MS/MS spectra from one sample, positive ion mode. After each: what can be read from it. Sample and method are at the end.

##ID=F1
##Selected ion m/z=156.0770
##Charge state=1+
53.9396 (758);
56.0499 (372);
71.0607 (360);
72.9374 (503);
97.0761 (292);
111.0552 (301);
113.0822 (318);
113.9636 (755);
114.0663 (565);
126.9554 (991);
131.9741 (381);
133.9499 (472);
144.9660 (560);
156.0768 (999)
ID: Likely formula C6H9N3O2 ([M+H]+, ion C6H10N3O2+). RT = 3 s

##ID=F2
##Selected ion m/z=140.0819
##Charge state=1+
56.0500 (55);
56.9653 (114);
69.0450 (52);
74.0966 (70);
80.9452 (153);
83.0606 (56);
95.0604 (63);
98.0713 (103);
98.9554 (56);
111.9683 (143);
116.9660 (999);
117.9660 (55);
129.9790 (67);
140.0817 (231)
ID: Likely formula C6H9N3O ([M+H]+, ion C6H10N3O+). Much of the strong signal is not assigned to this ion. RT = 3 s

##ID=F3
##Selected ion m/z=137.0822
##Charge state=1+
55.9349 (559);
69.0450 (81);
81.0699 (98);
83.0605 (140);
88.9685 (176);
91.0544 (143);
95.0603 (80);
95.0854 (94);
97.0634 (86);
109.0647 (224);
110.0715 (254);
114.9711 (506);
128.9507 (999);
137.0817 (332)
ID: Likely formula C6H8N4 ([M+H]+, ion C6H9N4+). Much of the strong signal is not assigned to this ion. RT = 3 s

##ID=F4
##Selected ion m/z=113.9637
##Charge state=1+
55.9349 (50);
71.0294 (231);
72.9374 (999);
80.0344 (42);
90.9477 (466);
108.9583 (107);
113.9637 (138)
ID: Probably not a sample metabolite as such: iron adduct ion, FeC2H4NO+. RT = 5 s

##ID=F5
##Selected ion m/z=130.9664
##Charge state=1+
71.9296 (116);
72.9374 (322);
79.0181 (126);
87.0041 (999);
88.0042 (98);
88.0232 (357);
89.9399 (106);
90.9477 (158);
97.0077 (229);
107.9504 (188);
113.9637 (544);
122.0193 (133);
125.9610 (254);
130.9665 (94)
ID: Probably not a sample metabolite as such: iron adduct ion, FeC2H5NO2+. RT = 5 s

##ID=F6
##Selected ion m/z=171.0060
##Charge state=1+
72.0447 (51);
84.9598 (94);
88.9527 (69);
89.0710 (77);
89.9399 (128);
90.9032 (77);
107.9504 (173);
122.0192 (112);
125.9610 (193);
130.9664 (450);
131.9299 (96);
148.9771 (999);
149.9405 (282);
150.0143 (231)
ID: Reads as inorganic or metal-containing ion. RT = 6 s

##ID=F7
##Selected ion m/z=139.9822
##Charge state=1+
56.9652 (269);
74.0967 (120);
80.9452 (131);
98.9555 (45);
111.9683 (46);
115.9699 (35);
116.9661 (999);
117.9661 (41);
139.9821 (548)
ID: Reads as inorganic or metal-containing ion. RT = 7 s

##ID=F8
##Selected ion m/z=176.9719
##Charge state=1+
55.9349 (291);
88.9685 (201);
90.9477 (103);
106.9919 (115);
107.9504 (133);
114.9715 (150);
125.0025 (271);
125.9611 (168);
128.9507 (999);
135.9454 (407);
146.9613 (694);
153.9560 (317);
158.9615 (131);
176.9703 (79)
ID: Reads as inorganic or metal-containing ion. RT = 7 s

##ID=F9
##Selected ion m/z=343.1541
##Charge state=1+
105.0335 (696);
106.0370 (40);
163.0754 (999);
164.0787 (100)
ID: [M+H]+ of C20H22O5; probably Di(propylene glycol) dibenzoate, CC(COCC(C)OC(=O)c1ccccc1)OC(=O)c1ccccc1 or a near isomer. Class: Benzene and substituted derivatives. RT = 8 s.
Chance of each structure for C20H22O5 [M+H]+: Di(propylene glycol) dibenzoate, CC(COCC(C)OC(=O)c1ccccc1)OC(=O)c1ccccc1 31%; 2-(2-benzoyloxypropoxy)propyl benzoate, CC(COC(=O)c1ccccc1)OCC(C)OC(=O)c1ccccc1 11%; 3-(3-benzoyloxypropoxy)propyl benzoate, O=C(OCCCOCCCOC(=O)c1ccccc1)c1ccccc1 10%; 2-(1-benzoyloxypropan-2-yloxy)propyl benzoate, CC(COC(=O)c1ccccc1)OC(C)COC(=O)c1ccccc1 9%; other 39%
Peak assignments: 105.0335 C7H5O+; 163.0754 C10H11O2+

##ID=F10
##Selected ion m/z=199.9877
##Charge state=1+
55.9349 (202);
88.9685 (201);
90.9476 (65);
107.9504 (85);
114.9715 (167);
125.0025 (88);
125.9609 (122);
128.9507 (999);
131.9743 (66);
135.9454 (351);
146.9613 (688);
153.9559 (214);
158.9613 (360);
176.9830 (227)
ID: Reads as inorganic or metal-containing ion. RT = 8 s

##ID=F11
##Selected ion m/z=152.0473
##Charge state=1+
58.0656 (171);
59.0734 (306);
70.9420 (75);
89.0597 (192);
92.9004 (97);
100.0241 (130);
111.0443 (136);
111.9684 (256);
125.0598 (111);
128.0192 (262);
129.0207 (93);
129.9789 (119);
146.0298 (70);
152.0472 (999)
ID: Formula: undetermined. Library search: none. RT = 8 s

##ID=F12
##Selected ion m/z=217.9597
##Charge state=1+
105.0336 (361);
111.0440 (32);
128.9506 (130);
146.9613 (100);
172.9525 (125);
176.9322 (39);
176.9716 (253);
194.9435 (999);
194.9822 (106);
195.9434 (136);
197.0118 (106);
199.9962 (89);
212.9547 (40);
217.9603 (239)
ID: Reads as inorganic or metal-containing ion. RT = 10 s

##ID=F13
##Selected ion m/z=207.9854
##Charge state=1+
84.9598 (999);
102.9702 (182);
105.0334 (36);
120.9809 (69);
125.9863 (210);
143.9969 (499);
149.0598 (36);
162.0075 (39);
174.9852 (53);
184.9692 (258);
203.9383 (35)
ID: Reads as inorganic or metal-containing ion. RT = 10 s

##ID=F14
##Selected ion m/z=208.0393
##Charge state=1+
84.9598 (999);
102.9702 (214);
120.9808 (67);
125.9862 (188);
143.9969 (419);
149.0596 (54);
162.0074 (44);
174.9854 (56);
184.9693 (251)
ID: Probably not a sample metabolite as such: calcium adduct ion, CaC7H10N3O2+. RT = 12 s

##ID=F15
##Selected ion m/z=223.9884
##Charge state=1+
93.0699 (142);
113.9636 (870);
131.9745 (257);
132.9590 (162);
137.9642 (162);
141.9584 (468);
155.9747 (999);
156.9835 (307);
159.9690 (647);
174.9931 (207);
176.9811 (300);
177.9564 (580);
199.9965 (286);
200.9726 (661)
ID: Reads as inorganic or metal-containing ion. RT = 12 s

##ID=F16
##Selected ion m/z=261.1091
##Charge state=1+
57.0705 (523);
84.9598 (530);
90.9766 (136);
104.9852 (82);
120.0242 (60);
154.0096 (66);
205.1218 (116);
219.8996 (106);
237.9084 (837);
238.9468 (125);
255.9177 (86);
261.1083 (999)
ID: Reads as inorganic or metal-containing ion. RT = 13 s

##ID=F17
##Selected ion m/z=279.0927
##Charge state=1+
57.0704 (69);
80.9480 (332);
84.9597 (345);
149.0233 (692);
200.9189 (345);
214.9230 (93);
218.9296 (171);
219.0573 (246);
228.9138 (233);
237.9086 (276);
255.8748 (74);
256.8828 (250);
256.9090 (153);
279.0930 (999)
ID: Formula: undetermined. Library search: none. RT = 13 s

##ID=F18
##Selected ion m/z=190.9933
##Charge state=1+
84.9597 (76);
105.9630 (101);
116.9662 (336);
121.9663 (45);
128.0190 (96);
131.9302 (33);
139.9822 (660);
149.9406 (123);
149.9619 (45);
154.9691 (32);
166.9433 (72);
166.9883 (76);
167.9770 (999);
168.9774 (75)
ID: Reads as inorganic or metal-containing ion. RT = 14 s

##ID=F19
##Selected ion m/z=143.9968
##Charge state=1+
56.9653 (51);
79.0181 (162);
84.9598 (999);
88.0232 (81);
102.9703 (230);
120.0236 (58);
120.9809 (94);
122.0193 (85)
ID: Reads as inorganic or metal-containing ion. RT = 18 s

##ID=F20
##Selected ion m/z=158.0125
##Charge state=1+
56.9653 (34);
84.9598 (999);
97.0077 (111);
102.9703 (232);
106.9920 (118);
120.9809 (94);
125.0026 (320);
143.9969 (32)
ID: Probably not a sample metabolite as such: calcium adduct ion, CaC4H8NO3+. RT = 18 s

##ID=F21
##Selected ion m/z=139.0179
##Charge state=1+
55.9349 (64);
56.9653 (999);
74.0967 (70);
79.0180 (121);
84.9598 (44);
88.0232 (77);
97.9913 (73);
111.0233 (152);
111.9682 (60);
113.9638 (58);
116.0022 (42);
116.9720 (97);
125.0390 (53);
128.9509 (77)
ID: Precursor loses CO to 111.0233. Formula: undetermined. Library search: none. RT = 18 s

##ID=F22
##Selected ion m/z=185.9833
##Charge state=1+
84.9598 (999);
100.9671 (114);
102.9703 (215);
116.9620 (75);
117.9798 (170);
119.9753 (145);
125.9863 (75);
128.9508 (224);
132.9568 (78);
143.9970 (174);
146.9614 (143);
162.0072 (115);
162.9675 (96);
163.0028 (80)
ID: Reads as inorganic or metal-containing ion. RT = 19 s

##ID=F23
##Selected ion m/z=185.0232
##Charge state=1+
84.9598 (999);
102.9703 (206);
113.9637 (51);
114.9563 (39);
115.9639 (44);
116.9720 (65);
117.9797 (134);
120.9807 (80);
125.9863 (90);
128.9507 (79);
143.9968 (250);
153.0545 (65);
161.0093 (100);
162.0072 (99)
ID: Reads as inorganic or metal-containing ion. RT = 21 s

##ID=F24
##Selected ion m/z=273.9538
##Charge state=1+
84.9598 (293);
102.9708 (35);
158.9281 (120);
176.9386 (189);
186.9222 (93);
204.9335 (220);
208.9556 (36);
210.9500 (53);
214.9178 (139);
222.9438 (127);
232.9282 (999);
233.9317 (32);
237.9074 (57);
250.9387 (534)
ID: Reads as inorganic or metal-containing ion. RT = 22 s

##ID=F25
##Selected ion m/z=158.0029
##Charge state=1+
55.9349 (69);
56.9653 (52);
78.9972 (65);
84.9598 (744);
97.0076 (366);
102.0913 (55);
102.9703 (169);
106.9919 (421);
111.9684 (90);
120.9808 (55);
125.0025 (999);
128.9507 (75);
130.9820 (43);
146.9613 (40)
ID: Probably not a sample metabolite as such: calcium adduct ion, CaC6H4N3+. RT = 22 s

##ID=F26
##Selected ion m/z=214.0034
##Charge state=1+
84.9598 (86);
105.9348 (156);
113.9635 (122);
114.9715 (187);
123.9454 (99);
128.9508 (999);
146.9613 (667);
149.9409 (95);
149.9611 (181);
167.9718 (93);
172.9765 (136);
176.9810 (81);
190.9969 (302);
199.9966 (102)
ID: Reads as inorganic or metal-containing ion. RT = 23 s

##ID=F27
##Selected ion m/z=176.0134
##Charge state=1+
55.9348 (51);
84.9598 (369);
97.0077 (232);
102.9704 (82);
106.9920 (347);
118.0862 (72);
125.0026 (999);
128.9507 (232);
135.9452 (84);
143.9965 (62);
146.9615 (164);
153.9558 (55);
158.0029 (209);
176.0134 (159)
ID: Probably not a sample metabolite as such: calcium adduct ion, CaC6H6N3O+. RT = 23 s

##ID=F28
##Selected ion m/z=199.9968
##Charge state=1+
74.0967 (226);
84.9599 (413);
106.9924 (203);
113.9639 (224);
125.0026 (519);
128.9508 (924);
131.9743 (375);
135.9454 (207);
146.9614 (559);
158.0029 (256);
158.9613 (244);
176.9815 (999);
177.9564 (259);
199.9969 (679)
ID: Reads as inorganic or metal-containing ion. RT = 23 s

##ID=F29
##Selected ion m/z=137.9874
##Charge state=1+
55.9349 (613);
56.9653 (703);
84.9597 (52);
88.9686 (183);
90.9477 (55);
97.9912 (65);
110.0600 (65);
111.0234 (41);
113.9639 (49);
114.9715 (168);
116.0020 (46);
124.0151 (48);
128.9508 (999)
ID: Reads as inorganic or metal-containing ion. RT = 24 s

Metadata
Instrument: Q Exactive
Method: C18 UHPLC, Q Exactive, positive mode
Run type: blank
Study: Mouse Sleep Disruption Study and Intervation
Keywords: Sleep Disruption
Accession: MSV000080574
